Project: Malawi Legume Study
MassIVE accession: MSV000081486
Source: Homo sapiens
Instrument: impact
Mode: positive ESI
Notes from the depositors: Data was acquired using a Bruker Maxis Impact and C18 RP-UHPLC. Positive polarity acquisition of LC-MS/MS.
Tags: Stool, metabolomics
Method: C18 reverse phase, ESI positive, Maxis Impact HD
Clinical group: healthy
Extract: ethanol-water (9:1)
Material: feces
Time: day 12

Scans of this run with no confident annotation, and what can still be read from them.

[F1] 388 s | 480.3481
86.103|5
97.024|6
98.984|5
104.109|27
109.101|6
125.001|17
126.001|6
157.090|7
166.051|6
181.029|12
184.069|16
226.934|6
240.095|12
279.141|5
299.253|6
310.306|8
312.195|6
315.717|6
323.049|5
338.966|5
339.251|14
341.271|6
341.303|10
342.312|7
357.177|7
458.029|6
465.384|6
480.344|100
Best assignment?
Best ion formula, uncertain: C24H51NO6P+.

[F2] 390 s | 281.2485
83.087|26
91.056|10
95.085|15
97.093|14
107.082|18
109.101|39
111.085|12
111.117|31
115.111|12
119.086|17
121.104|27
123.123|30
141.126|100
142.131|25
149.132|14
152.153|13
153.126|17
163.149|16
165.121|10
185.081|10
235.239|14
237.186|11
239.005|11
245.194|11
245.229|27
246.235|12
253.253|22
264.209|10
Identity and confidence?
Composition C18H33O2+; not identified further.

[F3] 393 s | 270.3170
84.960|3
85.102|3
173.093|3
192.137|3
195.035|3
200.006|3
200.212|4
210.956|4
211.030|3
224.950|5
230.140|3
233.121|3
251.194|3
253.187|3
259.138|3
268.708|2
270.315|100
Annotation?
Composition C18H40N+; not identified further. This scan alone may not settle the call.

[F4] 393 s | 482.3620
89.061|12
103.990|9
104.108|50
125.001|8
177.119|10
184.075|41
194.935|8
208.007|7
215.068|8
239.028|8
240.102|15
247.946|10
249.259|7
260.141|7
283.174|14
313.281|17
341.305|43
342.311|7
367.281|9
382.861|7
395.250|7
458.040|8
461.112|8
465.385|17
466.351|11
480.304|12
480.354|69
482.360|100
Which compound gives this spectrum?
Composition C24H53NO6P+; not identified further. This scan alone may not settle the call.

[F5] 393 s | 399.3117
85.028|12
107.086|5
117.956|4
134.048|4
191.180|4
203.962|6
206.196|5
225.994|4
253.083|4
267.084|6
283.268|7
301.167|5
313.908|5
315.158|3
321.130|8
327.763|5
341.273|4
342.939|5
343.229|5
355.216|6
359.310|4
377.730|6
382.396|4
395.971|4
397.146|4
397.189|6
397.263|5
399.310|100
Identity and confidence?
Best ion formula, uncertain: C21H44NaO5+. Another ion of the same compound would help confirm this.

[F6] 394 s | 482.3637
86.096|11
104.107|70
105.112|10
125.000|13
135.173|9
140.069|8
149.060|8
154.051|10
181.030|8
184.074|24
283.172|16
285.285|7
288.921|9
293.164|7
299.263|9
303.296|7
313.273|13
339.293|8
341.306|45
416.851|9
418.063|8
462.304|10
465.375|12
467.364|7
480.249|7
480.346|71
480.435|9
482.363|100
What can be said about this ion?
Composition C24H53NO6P+; not identified further. This scan alone may not settle the call.

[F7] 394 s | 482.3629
86.098|6
104.107|51 = C5H14NO+
105.110|4
117.095|4
124.999|6 = C2H6O4P+
135.109|5
140.067|4
170.020|4 = C3H9NO5P+
176.141|4
184.075|26
185.081|4
240.102|8
283.139|6
283.181|5
299.263|9
313.273|8 = C19H37O3+
339.305|10
341.306|24 = C21H41O3+
342.320|6
399.652|4
427.293|4
431.062|4
459.155|5
462.440|4
465.387|13
479.248|6
480.345|32
482.360|100 = C24H53NO6P+ (precursor)
What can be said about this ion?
Likely the lipid LPC O-16:0 (C24H52NO6P, [M+H]+). This scan alone may not settle the call.

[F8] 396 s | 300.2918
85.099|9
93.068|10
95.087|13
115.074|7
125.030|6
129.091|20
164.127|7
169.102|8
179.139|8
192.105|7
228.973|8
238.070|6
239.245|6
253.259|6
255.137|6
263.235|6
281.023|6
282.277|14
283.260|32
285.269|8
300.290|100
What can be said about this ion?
Best ion formula, uncertain: C18H38NO2+.

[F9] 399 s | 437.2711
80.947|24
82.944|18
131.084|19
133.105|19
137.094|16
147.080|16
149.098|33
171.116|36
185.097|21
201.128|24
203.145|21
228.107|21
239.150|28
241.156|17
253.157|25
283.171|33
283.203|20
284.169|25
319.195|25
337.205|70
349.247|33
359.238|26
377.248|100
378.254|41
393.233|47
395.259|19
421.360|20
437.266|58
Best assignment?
Neutral losses: C2H2O to 395.259, C2H4O2 to 377.248. No formula scored well. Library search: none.

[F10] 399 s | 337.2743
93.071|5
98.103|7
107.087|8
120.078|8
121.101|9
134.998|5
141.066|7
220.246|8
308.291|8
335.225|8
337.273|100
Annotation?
[M+H]+ of C21H36O3; best candidate, uncertain: Pregnanetriol, CC(O)C1(O)CCC2C3CCC4CC(O)CCC4(C)C3CCC21C.

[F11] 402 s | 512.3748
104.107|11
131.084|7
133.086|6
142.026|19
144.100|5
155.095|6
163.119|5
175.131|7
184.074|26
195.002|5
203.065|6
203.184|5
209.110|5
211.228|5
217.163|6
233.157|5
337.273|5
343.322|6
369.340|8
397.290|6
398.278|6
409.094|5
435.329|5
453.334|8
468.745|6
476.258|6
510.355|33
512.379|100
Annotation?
Fragments with one fitting formula: 104.107 C5H14NO+. No formula scored well. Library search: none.

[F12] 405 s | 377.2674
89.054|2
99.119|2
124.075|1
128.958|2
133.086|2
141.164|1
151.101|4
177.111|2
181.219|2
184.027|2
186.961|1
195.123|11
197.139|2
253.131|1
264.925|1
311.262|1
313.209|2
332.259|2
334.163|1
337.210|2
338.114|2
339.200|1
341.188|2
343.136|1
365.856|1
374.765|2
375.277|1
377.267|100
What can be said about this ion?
Best ion formula, uncertain: C23H37O4+. This scan alone may not settle the call.

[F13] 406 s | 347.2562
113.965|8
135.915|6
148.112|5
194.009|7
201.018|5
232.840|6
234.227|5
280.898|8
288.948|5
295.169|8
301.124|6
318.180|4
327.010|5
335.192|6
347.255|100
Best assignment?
Best ion formula, uncertain: C20H36NaO3+. Another ion of the same compound would help confirm this.

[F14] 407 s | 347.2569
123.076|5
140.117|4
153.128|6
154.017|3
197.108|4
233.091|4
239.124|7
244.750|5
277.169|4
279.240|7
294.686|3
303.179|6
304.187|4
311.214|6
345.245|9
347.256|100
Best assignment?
Best ion formula, uncertain: C20H36NaO3+. Another ion of the same compound would help confirm this.

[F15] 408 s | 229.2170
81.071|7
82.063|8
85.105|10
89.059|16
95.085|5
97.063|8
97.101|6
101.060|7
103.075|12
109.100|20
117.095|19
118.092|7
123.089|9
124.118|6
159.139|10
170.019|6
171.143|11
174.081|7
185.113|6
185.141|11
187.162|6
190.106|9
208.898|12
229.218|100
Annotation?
Composition C14H29O2+; not identified further.

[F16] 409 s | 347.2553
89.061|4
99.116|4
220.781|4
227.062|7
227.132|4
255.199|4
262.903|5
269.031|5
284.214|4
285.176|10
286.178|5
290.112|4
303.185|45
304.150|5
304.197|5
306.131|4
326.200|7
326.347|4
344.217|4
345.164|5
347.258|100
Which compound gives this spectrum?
Best ion formula, uncertain: C20H36NaO3+. Another ion of the same compound would help confirm this.

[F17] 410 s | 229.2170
76.049|2
83.049|3 = C5H7O+
83.084|2
85.101|23 = C6H13+
87.083|2
89.060|24
95.082|2
97.065|3 = C6H9O+
101.059|2 = C5H9O2+
103.054|2
103.076|14 = C5H11O2+
109.101|4 = C8H13+
111.119|2
117.091|3 = C6H13O2+
121.105|2
125.099|2
125.133|2 = C9H17+
131.106|3 = C7H15O2+
145.121|6 = C8H17O2+
150.135|2
157.127|2
159.141|3
163.150|2
168.146|2
191.179|2
205.013|2
209.187|5
229.216|100 = C14H29O2+ (precursor)
Which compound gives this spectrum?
C14H29O2+; most likely C14H28O2 as [M+H]+. No structure assigned.

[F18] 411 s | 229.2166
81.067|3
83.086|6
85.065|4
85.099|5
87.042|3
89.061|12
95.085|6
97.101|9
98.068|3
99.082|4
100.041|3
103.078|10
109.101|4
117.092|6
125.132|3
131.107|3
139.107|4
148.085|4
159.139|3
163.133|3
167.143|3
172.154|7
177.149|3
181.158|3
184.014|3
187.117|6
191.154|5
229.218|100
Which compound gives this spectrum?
Composition C14H29O2+; not identified further.

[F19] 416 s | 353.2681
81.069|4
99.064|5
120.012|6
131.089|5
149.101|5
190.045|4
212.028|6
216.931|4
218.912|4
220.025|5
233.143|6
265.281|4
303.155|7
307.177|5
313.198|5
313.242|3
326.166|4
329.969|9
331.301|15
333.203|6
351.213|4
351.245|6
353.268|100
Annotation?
Best ion formula, uncertain: C21H37O4+. This scan alone may not settle the call.
